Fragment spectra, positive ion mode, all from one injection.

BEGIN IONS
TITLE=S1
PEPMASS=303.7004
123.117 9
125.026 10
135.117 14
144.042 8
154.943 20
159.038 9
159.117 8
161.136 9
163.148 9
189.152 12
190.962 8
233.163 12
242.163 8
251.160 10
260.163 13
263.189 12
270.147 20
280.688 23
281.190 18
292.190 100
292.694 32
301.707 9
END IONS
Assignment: Formula: undetermined. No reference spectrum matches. It comes off at 486 s.

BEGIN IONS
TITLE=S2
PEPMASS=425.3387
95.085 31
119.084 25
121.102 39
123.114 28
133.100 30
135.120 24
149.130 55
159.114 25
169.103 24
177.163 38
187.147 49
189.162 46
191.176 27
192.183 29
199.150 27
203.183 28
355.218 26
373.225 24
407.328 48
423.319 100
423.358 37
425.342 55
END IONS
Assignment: Ion formula probably C29H45O2+. This scan alone may not settle the call. Much of the strong signal is not assigned to this ion. It comes off at 505 s.

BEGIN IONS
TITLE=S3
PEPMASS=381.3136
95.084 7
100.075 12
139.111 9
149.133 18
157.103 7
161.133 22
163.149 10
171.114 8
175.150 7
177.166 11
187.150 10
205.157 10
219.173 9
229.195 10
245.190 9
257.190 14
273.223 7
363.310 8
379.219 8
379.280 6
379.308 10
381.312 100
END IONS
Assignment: Fragments with one fitting formula: 149.133 C11H17+. Formula: undetermined. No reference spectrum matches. It comes off at 513 s.

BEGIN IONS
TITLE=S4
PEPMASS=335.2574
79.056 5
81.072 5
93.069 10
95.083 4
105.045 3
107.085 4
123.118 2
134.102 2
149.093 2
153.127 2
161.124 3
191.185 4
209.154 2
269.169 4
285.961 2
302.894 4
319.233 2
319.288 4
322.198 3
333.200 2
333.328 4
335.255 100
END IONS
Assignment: Composition C21H35O3+; not identified further. It comes off at 490 s.

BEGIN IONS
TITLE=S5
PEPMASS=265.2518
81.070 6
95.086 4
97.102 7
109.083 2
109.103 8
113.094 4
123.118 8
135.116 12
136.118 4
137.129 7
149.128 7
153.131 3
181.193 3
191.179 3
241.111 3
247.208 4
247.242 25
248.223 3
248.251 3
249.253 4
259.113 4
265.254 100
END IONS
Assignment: Mass differences fit H2O to 247.242. Fragments with one fitting formula: 135.116 C10H15+, 81.070 C6H9+. Formula: undetermined. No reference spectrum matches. It comes off at 489 s.

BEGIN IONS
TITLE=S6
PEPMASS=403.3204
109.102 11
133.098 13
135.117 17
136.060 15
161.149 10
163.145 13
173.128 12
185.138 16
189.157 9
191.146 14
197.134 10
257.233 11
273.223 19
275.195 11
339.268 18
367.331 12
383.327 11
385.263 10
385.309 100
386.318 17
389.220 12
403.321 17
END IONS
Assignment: Composition C26H43O3+; not identified further. It comes off at 499 s.

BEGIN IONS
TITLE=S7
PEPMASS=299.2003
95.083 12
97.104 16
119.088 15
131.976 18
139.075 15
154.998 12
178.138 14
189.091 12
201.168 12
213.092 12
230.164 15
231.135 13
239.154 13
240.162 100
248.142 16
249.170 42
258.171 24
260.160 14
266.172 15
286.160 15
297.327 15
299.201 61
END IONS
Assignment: Ion formula probably C20H27O2+. This spectrum alone may not be enough to confirm it. Much of the strong signal is not assigned to this ion. It comes off at 498 s.

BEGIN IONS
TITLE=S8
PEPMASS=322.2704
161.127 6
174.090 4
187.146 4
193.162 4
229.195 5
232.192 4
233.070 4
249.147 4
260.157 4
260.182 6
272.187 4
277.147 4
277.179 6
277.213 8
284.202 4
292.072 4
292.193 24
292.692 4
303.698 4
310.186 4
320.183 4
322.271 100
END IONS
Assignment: Composition C18H37NNaO2+; not identified further. This ion alone may not settle the call. It comes off at 516 s.

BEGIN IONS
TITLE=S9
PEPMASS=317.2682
75.044 7 C3H7O2+
83.085 10 C6H11+
85.100 6 C6H13+
91.054 7 C7H7+
95.087 7
97.100 16 C7H13+
111.114 11
123.053 7
123.113 8
141.125 25
147.123 7
207.212 18
225.220 15 C15H29O+ (C3H8O3 lost)
243.216 8
281.242 17
299.257 100 C18H35O3+ (H2O lost)
300.258 23
301.276 7
308.197 7
315.164 14
315.304 7
317.267 9 C18H37O4+ (precursor)
END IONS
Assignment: Ion C18H37O4+, likely [M+H]+ of C18H36O4; structure open. Confidence 0.80. It comes off at 507 s.

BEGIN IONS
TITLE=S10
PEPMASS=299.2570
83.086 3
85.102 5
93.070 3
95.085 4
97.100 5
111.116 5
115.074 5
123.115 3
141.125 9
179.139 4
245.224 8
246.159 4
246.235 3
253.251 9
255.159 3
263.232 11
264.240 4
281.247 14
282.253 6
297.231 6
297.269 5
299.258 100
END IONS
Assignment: Composition C18H35O3+; not identified further. It comes off at 504 s.

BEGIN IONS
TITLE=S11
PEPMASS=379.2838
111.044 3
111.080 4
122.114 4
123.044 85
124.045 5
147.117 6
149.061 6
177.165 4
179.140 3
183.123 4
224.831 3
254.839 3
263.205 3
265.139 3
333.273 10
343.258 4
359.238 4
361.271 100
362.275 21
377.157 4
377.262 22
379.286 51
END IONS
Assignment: Ranked ion formulas (unconfirmed): C23H39O4+ (score 0.97, explains 41%). Assuming C23H39O4+: fragments: 361.271 C23H37O3+, 147.117 C11H15+, 123.044 C7H7O2+. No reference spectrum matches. It comes off at 485 s.

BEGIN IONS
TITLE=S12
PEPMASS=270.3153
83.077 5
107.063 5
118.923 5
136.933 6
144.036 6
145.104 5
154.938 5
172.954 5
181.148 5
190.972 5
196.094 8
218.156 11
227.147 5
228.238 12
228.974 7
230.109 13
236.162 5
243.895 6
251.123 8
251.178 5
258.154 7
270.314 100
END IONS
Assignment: Ion formula probably C18H40N+. It comes off at 500 s.

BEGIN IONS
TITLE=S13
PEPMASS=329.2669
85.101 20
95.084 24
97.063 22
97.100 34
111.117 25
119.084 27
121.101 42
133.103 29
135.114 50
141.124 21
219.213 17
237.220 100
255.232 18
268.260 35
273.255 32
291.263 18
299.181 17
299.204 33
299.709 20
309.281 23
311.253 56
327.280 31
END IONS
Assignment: Ion formula probably C19H37O4+. Much of the strong signal is not assigned to this ion. It comes off at 503 s.

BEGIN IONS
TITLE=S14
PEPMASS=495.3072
81.070 3
95.088 10
98.985 19
109.101 5 C8H13+
155.010 100 C3H8O5P+
156.012 4
173.022 33
229.047 49 C6H14O7P+
247.057 14 C6H16O8P+
323.286 3
327.199 5
421.273 5
493.399 4
495.307 67 C24H48O8P+ (precursor)
END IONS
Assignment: Ion C24H48O8P+, likely [M+H]+ of C24H47O8P; structure open. Likely class: Glycerophospholipids. Confidence 0.95. It comes off at 492 s.

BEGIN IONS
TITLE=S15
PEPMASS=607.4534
126.020 1
141.017 1
153.065 1
165.091 28 C10H13O2+
166.093 4
193.203 1
287.117 1
293.207 2
302.763 1
337.235 11 C20H33O4+
338.243 1
341.125 1
429.368 4
430.374 3
446.271 3
474.096 1
489.231 2
560.445 1
604.324 1
604.455 2
605.452 2
607.453 100 C36H63O7+ (precursor)
END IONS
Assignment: Ion formula probably C36H63O7+. This scan alone may not settle the call. Confidence 0.78. It comes off at 509 s.
Possible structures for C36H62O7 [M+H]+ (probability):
  Cc1c(C)c2c(c(C)c1OC(=O)OCCC(CO)(CO)CO)CCC(C)(CCCC(C)CCCC(C)CCCC(C)C)O2, p=10%
  not listed, p=90%

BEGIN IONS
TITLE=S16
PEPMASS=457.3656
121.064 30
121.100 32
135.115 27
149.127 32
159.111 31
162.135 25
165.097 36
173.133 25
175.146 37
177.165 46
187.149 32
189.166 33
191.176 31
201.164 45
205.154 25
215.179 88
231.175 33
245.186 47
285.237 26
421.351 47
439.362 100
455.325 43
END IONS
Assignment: Ion formula probably C30H49O3+. It comes off at 513 s.

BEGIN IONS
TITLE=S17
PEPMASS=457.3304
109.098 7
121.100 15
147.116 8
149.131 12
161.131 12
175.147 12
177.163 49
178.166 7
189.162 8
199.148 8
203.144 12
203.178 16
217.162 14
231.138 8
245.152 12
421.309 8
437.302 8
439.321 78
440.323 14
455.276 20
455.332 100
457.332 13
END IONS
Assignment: Ion C29H45O4+, likely [M+H]+ of C29H44O4; structure open. It comes off at 494 s.

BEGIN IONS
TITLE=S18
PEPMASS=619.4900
321.239 100 C18H34NaO3+
322.241 20
END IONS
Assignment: Ion formula probably C36H68NaO6+. Confidence 0.82. It comes off at 506 s.

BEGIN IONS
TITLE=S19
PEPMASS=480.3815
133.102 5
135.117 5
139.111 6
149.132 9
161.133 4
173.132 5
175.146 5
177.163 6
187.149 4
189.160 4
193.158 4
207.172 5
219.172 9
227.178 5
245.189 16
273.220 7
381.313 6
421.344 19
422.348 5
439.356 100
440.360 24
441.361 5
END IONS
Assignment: Fragments with one fitting formula: 149.132 C11H17+. Ranked ion formulas (unconfirmed): C32H50NO2+ (score 0.35, explains 62%). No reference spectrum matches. It comes off at 513 s.

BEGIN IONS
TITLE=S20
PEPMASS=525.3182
155.012 8
184.073 6
279.269 3
353.305 100 C22H41O3+
354.309 16
489.294 9 C25H46O7P+ (2 H2O lost)
507.308 10 C25H48O8P+ (H2O lost)
525.324 5
END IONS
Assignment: Tentatively the lipid LPG 19:1 (C25H49O9P, [M+H]+). Confidence 0.58. It comes off at 509 s.

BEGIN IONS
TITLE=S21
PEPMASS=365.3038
85.101 3
123.044 100 C7H7O2+
165.087 4
221.078 6
239.089 6
319.224 14
347.293 37 C23H39O2+ (H2O lost)
363.283 6
365.305 47 C23H41O3+ (precursor)
END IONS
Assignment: Ion formula probably C23H41O3+. This spectrum alone may not be enough to confirm it. Confidence 0.68. It comes off at 509 s.

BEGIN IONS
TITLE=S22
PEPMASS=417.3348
123.042 5
123.117 3
137.059 100 C8H9O2+
138.064 8
177.092 5
179.107 3
191.103 6
285.155 3
293.285 4
399.323 10 C27H43O2+ (H2O lost)
417.337 42 C27H45O3+ (precursor)
END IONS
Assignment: Ion C27H45O3+, likely [M+H]+ of C27H44O3; structure open. This scan alone may not settle the call. Confidence 0.73. It comes off at 515 s.

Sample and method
Source: Mus musculus
MS platform: Bruker impact HD (Q-TOF)
Preparation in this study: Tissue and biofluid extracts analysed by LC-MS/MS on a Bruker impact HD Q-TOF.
Treatment: saline (vehicle control)
Time: embryonic day 17.5
Material: feces
Study: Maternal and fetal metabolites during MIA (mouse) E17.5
